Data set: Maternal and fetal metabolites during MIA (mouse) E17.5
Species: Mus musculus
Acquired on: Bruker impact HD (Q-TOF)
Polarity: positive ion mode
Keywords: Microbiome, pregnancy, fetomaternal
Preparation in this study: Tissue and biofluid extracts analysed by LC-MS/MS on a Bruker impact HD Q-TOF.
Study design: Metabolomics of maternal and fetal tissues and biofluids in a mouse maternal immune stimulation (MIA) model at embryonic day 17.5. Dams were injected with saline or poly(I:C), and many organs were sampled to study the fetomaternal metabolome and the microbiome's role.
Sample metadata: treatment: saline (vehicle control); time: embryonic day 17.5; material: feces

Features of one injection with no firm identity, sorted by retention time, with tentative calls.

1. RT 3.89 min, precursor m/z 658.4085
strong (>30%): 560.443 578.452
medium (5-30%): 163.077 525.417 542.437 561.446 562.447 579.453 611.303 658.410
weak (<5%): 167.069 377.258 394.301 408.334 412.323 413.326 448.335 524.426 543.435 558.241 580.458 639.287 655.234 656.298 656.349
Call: Best ion formula, uncertain: C33H60N3O8S+.

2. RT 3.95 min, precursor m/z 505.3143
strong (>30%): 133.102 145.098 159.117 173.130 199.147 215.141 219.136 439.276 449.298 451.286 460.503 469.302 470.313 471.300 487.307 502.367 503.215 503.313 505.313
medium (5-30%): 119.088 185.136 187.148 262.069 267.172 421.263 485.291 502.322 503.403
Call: Best ion formula, uncertain: C29H45O7+. Some main peaks are unassigned, so the spectrum may be mixed.

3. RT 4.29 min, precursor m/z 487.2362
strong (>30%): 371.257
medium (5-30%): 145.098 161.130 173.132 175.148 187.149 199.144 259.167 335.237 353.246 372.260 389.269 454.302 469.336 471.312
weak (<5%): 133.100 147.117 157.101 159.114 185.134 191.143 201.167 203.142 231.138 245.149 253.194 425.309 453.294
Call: Best ion formula, uncertain: C24H39O8S+. This scan alone may not settle the call. Some main peaks are unassigned, so the spectrum may be mixed.
